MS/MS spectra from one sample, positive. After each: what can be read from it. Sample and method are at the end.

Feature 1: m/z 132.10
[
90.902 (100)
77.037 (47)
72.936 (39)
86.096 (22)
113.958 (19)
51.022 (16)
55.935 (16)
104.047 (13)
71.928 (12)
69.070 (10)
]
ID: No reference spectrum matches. Formula: undetermined. Low-mass fragments fit 69.070 C5H9+. The spectrum may be mixed. Elutes at 320 s.

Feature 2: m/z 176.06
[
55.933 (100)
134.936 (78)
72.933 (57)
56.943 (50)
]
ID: Reads as inorganic or metal-containing ion. A better scan would help confirm this. Confidence 0.78. Elutes at 319 s.

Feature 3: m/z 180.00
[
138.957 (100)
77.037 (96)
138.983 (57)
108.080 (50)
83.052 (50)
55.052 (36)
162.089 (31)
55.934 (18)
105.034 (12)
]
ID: Reads as inorganic or metal-containing ion. A better scan would help confirm this. Confidence 0.78. Elutes at 318 s.

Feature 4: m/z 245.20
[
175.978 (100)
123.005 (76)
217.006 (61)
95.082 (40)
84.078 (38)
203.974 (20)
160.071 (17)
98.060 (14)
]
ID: Reads as inorganic or metal-containing ion. A better scan would help confirm this. Confidence 0.78. Elutes at 318 s.

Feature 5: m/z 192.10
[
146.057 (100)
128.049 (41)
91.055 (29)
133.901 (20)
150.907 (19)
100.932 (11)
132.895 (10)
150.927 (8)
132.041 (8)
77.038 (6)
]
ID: Reads as inorganic or metal-containing ion. A better scan would help confirm this. Confidence 0.78. Elutes at 320 s.

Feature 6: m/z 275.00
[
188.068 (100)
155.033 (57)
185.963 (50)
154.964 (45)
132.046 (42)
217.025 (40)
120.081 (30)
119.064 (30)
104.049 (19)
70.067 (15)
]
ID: Reads as inorganic or metal-containing ion. A better scan would help confirm this. Confidence 0.78. Elutes at 318 s.

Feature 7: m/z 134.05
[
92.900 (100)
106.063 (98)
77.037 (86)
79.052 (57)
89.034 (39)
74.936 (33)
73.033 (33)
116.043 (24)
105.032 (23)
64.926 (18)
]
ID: Reads as inorganic or metal-containing ion. A better scan would help confirm this. Confidence 0.78. Elutes at 319 s.

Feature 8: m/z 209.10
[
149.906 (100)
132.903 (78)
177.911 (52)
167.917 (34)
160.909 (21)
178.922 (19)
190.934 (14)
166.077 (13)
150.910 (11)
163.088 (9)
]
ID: Reads as inorganic or metal-containing ion. Confidence 0.80. Elutes at 318 s.

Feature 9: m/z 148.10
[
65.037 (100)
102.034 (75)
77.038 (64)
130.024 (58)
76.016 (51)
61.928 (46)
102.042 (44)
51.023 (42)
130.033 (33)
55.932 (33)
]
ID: Reads as inorganic or metal-containing ion. A better scan would help confirm this. Confidence 0.78. Elutes at 319 s.

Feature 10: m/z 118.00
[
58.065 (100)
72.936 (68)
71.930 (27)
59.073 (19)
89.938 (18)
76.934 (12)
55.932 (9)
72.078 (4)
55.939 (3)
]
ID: Reads as inorganic or metal-containing ion. Confidence 0.80. Elutes at 318 s.

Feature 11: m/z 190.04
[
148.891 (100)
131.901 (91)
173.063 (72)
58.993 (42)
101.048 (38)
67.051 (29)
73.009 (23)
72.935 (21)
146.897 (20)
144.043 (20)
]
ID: Reads as inorganic or metal-containing ion. A better scan would help confirm this. Confidence 0.78. Elutes at 319 s.

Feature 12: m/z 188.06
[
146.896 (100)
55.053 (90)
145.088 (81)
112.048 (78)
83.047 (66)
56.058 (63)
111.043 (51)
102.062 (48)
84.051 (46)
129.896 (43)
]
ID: Reads as inorganic or metal-containing ion. A better scan would help confirm this. Confidence 0.78. Elutes at 319 s.

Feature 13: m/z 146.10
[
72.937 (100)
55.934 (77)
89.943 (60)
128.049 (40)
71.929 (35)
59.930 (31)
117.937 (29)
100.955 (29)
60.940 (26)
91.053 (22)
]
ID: Reads as inorganic or metal-containing ion. Confidence 0.80. Elutes at 320 s.

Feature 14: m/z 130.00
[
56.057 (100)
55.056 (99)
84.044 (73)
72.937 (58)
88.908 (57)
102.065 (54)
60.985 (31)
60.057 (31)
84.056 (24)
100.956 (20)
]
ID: Reads as inorganic or metal-containing ion. A better scan would help confirm this. Confidence 0.78. Elutes at 318 s.

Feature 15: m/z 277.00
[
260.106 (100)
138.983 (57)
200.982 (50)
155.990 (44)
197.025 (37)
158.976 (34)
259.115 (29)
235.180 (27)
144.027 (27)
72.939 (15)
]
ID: Reads as inorganic or metal-containing ion. A better scan would help confirm this. Confidence 0.78. Elutes at 318 s.

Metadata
Organism or sample type: Mus musculus
Instrument: ABI Sciex 5600 TripleTOF
Study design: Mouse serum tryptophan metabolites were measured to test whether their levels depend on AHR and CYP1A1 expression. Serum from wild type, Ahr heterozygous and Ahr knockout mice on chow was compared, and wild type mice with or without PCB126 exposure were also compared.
Material: serum
Treatment: none (chow diet)
Genotype: wild type
This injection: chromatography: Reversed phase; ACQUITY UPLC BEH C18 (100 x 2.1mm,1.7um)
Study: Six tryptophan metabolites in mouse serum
